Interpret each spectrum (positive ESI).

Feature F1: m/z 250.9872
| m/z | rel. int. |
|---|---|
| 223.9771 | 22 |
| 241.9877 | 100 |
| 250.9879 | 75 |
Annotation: Reads as inorganic or metal-containing ion. Observed at 74.7 min.

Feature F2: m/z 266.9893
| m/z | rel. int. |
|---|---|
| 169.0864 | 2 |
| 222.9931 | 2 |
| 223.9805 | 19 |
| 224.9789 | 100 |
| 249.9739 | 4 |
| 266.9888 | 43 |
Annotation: Reads as inorganic or metal-containing ion. Observed at 74.7 min.

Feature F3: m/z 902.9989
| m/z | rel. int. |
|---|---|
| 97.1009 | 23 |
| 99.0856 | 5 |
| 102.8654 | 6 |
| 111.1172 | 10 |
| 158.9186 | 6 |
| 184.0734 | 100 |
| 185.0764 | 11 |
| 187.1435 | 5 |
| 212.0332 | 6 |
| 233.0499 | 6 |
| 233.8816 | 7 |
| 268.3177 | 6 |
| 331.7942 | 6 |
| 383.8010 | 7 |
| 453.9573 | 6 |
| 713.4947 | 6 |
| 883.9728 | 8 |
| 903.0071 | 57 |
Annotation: By mass alone: 111.1172 C8H15+, 97.1009 C7H13+. No formula scored well. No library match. Observed at 74.8 min.

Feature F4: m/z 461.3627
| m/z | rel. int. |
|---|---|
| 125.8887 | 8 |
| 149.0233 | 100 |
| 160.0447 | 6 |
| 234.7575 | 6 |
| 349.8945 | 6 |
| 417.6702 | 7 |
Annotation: Best ion formula, uncertain: C29H49O4+. Observed at 75.0 min.
Peak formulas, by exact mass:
149.0233 C8H5O3+
Possible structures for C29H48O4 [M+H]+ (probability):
1-O-decyl 2-O-undecyl benzene-1,2-dicarboxylate, CCCCCCCCCCCOC(=O)c1ccccc1C(=O)OCCCCCCCCCC 0.20
1-O-decyl 2-O-(9-methyldecyl) benzene-1,2-dicarboxylate, CCCCCCCCCCOC(=O)c1ccccc1C(=O)OCCCCCCCCC(C)C 0.05
CCCCCCCCCCCCCCOC(=O)c1ccccc1C(=O)OC(C)CCC(C)C 0.03
1-O-butyl 2-O-heptadecyl benzene-1,2-dicarboxylate, CCCCCCCCCCCCCCCCCOC(=O)c1ccccc1C(=O)OCCCC 0.03
2-O-(8-methylnonyl) 1-O-undecyl benzene-1,2-dicarboxylate, CCCCCCCCCCCOC(=O)c1ccccc1C(=O)OCCCCCCCC(C)C 0.03
not listed 0.66

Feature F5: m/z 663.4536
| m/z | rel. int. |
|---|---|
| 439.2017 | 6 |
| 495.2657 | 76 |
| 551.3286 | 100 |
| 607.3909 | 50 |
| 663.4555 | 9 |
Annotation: Likely Tris(2,4-di-tert-butylphenyl)phosphate, CC(C)(C)c1ccc(OP(=O)(Oc2ccc(C(C)(C)C)cc2C(C)(C)C)Oc2ccc(C(C)(C)C)cc2C(C)(C)C)c(C(C)(C)C)c1 (C42H63O4P, [M+H]+). Observed at 75.1 min.
Peak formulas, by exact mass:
663.4555 C42H64O4P+ (precursor)
607.3909 C38H56O4P+ (loss of C4H8)
551.3286 C34H48O4P+
495.2657 C30H40O4P+
439.2017 C26H32O4P+
Possible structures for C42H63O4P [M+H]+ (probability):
Tris(2,4-di-tert-butylphenyl)phosphate, CC(C)(C)c1ccc(OP(=O)(Oc2ccc(C(C)(C)C)cc2C(C)(C)C)Oc2ccc(C(C)(C)C)cc2C(C)(C)C)c(C(C)(C)C)c1 0.80
tris(3,5-ditert-butylphenyl) phosphate, CC(C)(C)c1cc(OP(=O)(Oc2cc(C(C)(C)C)cc(C(C)(C)C)c2)Oc2cc(C(C)(C)C)cc(C(C)(C)C)c2)cc(C(C)(C)C)c1 0.04
not listed 0.16

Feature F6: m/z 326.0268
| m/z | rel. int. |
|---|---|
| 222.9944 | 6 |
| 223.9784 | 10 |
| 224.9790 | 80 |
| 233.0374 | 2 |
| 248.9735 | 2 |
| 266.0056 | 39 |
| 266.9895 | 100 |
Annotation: Mass differences fit C2H4O2 to 266.0056. Candidate ion formulas, none certain: C12H12N3O4S2+ (96% of fragment height). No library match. Observed at 75.6 min.

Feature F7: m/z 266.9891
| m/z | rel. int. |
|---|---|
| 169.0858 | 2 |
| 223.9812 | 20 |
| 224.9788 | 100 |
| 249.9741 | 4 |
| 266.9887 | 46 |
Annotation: Reads as inorganic or metal-containing ion. Observed at 75.6 min.

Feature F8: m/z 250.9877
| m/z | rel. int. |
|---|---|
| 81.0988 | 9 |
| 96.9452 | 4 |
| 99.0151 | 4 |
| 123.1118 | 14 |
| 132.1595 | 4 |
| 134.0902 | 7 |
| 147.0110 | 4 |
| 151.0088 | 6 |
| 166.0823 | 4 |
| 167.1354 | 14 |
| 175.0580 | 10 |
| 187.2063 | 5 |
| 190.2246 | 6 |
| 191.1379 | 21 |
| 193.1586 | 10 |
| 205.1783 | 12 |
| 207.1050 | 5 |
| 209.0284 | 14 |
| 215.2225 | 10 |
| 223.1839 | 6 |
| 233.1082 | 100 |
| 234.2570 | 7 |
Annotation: Reads as inorganic or metal-containing ion. This scan alone may not settle the call. Observed at 75.7 min.

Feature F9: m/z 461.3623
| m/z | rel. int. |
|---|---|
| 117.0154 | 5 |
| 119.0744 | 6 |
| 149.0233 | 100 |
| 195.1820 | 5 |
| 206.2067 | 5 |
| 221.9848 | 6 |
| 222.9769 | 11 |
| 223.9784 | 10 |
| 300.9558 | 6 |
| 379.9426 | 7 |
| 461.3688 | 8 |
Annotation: Ion C29H49O4+, likely [M+H]+ of C29H48O4; structure open. Observed at 76.0 min.
Peak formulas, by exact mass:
149.0233 C8H5O3+
Possible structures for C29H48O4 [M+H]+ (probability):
1-O-decyl 2-O-undecyl benzene-1,2-dicarboxylate, CCCCCCCCCCCOC(=O)c1ccccc1C(=O)OCCCCCCCCCC 0.15
2-henicosoxycarbonylbenzoic acid, CCCCCCCCCCCCCCCCCCCCCOC(=O)c1ccccc1C(=O)O 0.05
1-O-octyl 2-O-tridecyl benzene-1,2-dicarboxylate, CCCCCCCCCCCCCOC(=O)c1ccccc1C(=O)OCCCCCCCC 0.04
not listed 0.76

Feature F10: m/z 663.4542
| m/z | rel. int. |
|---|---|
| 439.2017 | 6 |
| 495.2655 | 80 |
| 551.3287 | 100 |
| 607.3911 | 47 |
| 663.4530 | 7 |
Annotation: Likely Tris(2,4-di-tert-butylphenyl)phosphate, CC(C)(C)c1ccc(OP(=O)(Oc2ccc(C(C)(C)C)cc2C(C)(C)C)Oc2ccc(C(C)(C)C)cc2C(C)(C)C)c(C(C)(C)C)c1 (C42H63O4P, [M+H]+). Class: Organic phosphoric acids and derivatives. Observed at 76.1 min.
Peak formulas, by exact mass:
663.4530 C42H64O4P+ (precursor)
607.3911 C38H56O4P+ (loss of C4H8)
551.3287 C34H48O4P+
495.2655 C30H40O4P+
439.2017 C26H32O4P+
Possible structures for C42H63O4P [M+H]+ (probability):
Tris(2,4-di-tert-butylphenyl)phosphate, CC(C)(C)c1ccc(OP(=O)(Oc2ccc(C(C)(C)C)cc2C(C)(C)C)Oc2ccc(C(C)(C)C)cc2C(C)(C)C)c(C(C)(C)C)c1 0.80
tris(3,5-ditert-butylphenyl) phosphate, CC(C)(C)c1cc(OP(=O)(Oc2cc(C(C)(C)C)cc(C(C)(C)C)c2)Oc2cc(C(C)(C)C)cc(C(C)(C)C)c2)cc(C(C)(C)C)c1 0.04
not listed 0.16

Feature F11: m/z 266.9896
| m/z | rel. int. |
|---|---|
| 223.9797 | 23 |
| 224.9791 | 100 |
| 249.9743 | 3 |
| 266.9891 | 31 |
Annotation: Reads as inorganic or metal-containing ion. Observed at 76.7 min.

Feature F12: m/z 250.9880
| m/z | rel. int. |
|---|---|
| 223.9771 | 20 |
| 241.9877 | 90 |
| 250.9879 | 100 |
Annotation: Reads as inorganic or metal-containing ion. Observed at 76.7 min.

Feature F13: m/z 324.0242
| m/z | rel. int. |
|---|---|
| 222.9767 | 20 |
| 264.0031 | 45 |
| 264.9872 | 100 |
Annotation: Mass differences fit C2H4O2 to 264.0031. Candidate ion formulas, none certain: C8H16KNO8P+ (91% of fragment height). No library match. Observed at 77.0 min.

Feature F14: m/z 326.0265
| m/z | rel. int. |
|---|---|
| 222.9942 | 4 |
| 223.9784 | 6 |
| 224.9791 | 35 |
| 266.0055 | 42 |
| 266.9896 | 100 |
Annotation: Mass differences fit C2H4O2 to 266.0055. Candidate ion formulas, none certain: C12H12N3O4S2+ (96% of fragment height). If right, neutral C12H11N3O4S2, [M+H]+. If C12H12N3O4S2+: peaks explained: 266.9896 C10H7N2O3S2+, 266.0055 C10H8N3O2S2+, 224.9791 C8H5N2O2S2+, 223.9784 C4H6N3O4S2+. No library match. Observed at 77.6 min.

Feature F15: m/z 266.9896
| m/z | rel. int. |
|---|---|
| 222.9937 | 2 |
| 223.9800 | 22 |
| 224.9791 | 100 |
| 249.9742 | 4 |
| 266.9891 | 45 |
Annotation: Reads as inorganic or metal-containing ion. Observed at 77.7 min.

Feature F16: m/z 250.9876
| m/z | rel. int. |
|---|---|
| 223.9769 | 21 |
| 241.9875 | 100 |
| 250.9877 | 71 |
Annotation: Reads as inorganic or metal-containing ion. Observed at 77.7 min.

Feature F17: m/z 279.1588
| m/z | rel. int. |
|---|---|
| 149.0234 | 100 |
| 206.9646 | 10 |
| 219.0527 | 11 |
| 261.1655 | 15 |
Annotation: Ion C16H23O4+, likely [M+H]+ of C16H22O4; structure open. Observed at 77.8 min.
Peak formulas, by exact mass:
149.0234 C8H5O3+
Possible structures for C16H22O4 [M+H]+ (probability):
Octyl hydrogen phthalate, CCCCCCCCOC(=O)c1ccccc1C(=O)O 0.28
Diisobutyl phthalate, CC(C)COC(=O)c1ccccc1C(=O)OCC(C)C 0.07
Dibutyl phthalate, CCCCOC(=O)c1ccccc1C(=O)OCCCC 0.07
not listed 0.58

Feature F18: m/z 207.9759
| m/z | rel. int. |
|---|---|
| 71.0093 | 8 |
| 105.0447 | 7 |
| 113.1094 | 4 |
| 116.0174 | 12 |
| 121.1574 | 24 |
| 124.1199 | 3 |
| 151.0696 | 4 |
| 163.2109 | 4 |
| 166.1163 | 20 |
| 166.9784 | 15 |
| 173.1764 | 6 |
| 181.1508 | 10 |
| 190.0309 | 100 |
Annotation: No formula scored well. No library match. Observed at 78.0 min.

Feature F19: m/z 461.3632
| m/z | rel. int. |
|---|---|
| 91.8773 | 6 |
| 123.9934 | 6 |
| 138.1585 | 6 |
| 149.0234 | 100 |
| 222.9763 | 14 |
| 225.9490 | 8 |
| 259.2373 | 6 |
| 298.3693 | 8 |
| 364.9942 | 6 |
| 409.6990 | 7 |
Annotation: Ion C29H49O4+, likely [M+H]+ of C29H48O4; structure open. Class: Benzene and substituted derivatives. This scan alone may not settle the call. Observed at 78.1 min.
Peak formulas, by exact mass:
149.0234 C8H5O3+
Possible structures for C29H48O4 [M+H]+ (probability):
1-O-decyl 2-O-undecyl benzene-1,2-dicarboxylate, CCCCCCCCCCCOC(=O)c1ccccc1C(=O)OCCCCCCCCCC 0.12
2-henicosoxycarbonylbenzoic acid, CCCCCCCCCCCCCCCCCCCCCOC(=O)c1ccccc1C(=O)O 0.04
1-O-octyl 2-O-tridecyl benzene-1,2-dicarboxylate, CCCCCCCCCCCCCOC(=O)c1ccccc1C(=O)OCCCCCCCC 0.03
not listed 0.81

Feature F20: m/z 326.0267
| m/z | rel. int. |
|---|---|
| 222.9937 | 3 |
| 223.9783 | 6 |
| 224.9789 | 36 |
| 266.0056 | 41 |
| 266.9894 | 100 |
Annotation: Mass differences fit C2H4O2 to 266.0056. Candidate ion formulas, none certain: C12H12N3O4S2+ (92% of fragment height). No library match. Observed at 78.6 min.

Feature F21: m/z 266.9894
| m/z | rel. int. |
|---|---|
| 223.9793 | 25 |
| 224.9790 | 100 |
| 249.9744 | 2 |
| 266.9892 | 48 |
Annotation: Reads as inorganic or metal-containing ion. Observed at 78.7 min.

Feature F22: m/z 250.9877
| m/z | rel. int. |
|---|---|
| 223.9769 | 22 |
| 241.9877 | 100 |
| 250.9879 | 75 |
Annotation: Reads as inorganic or metal-containing ion. Observed at 78.8 min.

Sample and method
Sample origin: Homo sapiens
MS platform: LTQ Orbitrap Velos
Time: 12 h
Method: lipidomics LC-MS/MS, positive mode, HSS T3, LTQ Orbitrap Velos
Material: primary lung fibroblasts
Treatment: mock infection (no virus)
Title: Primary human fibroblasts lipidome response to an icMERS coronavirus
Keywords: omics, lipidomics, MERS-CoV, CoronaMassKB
